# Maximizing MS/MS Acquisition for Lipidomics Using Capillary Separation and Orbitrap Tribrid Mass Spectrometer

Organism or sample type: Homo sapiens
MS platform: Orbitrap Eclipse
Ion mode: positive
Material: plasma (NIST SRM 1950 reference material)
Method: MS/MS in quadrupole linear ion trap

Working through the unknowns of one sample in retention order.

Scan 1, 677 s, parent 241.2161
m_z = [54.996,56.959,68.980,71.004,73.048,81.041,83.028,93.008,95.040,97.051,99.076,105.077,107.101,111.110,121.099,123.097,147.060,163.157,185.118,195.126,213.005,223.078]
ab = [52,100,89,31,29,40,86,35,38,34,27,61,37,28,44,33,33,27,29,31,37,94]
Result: Best ion formula, uncertain: C15H29O2+. Much of the strong signal is not assigned to this ion.

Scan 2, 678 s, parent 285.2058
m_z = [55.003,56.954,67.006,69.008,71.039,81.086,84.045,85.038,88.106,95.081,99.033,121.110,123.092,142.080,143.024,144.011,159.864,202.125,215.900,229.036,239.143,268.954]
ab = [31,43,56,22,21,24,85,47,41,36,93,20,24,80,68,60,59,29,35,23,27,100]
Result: Formula: undetermined. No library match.

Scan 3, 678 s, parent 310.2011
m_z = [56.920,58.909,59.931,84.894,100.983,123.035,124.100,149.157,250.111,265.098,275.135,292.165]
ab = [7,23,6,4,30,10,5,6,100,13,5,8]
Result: Best ion formula, uncertain: C17H28NO4+. This scan alone may not settle the call. Much of the strong signal is not assigned to this ion.

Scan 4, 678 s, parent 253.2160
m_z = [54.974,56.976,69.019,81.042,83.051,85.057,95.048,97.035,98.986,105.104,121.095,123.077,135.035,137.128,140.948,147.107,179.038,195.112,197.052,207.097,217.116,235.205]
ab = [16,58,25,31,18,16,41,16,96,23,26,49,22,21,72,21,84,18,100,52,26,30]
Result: Best ion formula, uncertain: C16H29O2+. Much of the strong signal is not assigned to this ion.

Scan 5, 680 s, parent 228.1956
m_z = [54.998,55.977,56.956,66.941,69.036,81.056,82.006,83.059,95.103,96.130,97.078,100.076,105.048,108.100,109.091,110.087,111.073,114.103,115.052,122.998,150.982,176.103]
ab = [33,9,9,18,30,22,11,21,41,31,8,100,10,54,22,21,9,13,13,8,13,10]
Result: Best ion formula, uncertain: C13H26NO2+. Much of the strong signal is not assigned to this ion.

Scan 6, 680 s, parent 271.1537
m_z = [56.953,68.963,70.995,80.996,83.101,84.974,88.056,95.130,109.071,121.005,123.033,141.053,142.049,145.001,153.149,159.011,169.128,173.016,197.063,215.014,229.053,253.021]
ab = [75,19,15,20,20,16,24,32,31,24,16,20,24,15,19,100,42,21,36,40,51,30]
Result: Formula: undetermined. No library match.

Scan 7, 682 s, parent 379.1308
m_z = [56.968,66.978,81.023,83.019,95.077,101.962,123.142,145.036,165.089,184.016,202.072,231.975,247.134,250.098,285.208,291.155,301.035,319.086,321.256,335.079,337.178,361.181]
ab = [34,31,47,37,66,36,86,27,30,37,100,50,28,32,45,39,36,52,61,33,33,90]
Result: Best ion formula, uncertain: C21H24KO4+. Another ion of the same compound would help confirm this.

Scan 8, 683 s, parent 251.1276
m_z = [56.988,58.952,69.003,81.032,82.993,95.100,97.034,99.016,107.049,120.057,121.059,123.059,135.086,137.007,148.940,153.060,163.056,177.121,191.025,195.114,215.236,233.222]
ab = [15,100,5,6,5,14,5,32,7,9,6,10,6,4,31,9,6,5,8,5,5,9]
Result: Best ion formula, uncertain: C14H19O4+. Much of the strong signal is not assigned to this ion.

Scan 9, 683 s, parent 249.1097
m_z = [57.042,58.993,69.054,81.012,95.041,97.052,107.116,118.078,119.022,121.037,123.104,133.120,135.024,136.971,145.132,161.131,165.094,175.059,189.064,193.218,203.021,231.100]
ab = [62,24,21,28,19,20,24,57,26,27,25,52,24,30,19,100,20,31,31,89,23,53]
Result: Best ion formula, uncertain: C12H18NaO4+. Another ion of the same compound would help confirm this.

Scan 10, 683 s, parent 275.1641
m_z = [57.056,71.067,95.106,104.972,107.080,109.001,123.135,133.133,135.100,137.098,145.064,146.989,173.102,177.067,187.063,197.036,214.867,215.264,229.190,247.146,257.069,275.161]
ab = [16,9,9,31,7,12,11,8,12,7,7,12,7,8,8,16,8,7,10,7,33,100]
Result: Formula: undetermined. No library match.

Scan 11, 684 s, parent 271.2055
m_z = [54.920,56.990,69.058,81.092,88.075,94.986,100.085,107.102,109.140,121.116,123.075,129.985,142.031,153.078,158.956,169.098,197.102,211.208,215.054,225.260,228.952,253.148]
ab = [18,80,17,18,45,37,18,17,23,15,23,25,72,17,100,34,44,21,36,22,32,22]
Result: Best ion formula, uncertain: C19H27O+. Another ion of the same compound would help confirm this. Much of the strong signal is not assigned to this ion.

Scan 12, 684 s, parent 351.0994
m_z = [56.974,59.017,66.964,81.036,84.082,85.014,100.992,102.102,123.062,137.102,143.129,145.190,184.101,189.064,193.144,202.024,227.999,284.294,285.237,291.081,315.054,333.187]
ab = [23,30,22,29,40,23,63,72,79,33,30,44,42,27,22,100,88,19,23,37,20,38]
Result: Formula: undetermined. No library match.

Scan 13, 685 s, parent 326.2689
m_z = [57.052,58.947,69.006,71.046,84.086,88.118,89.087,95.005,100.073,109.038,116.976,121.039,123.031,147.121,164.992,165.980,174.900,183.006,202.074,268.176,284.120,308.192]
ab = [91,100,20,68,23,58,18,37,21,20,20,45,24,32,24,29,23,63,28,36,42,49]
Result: Best ion formula, uncertain: C19H36NO3+. This scan alone may not settle the call. Much of the strong signal is not assigned to this ion.

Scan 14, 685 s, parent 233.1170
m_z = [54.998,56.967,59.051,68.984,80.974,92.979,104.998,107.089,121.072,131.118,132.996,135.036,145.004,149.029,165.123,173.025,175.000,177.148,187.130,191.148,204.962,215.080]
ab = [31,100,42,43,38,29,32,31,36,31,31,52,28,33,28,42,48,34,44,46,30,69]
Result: Formula: undetermined. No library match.

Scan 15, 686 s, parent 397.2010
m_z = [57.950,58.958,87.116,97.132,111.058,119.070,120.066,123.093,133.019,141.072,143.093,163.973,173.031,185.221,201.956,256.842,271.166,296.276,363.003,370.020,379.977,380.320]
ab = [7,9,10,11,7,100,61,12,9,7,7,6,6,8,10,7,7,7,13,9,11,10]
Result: The ion is C24H29O5+. This scan alone may not settle the call. Much of the strong signal is not assigned to this ion.

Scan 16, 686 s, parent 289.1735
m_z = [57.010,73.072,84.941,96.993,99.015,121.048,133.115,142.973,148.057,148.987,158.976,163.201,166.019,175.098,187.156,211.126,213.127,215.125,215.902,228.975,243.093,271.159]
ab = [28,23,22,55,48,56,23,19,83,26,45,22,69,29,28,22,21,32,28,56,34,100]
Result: Losses from the precursor: C6H6 to 211.126. Formula: undetermined. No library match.

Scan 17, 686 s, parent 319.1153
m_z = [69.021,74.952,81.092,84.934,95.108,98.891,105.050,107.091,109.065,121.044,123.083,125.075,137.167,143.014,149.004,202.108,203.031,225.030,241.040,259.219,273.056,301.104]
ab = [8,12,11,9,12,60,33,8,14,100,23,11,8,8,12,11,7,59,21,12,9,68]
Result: Best ion formula, uncertain: C15H20NaO6+. Much of the strong signal is not assigned to this ion.

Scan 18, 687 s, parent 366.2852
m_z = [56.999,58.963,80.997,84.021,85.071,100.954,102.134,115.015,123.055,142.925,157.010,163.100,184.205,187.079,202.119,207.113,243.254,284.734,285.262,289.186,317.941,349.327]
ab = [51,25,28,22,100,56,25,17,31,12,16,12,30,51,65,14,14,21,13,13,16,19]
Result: Formula: undetermined. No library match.

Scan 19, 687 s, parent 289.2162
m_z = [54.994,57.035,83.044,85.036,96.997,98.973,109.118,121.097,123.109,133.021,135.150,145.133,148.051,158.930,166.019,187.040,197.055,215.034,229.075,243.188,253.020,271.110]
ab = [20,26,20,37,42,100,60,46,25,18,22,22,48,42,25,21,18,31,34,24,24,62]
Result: Best ion formula, uncertain: C19H29O2+. Much of the strong signal is not assigned to this ion.

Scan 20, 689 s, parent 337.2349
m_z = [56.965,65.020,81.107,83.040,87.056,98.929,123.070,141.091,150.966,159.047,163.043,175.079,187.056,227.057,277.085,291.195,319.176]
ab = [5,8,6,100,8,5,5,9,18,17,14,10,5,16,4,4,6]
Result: Best ion formula, uncertain: C18H34NaO4+. Another ion of the same compound would help confirm this. Much of the strong signal is not assigned to this ion.

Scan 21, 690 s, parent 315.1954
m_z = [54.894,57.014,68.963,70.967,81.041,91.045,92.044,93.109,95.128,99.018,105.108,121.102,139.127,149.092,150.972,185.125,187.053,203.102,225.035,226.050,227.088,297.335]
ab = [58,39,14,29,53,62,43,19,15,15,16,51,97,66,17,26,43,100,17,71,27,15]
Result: Best ion formula, uncertain: C20H27O3+. Much of the strong signal is not assigned to this ion.

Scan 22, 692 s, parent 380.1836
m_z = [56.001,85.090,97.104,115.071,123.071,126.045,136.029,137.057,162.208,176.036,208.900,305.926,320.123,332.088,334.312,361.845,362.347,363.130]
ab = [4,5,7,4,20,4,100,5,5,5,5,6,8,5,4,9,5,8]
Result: The ion is C21H27NNaO4+. Another ion of the same compound would help confirm this.
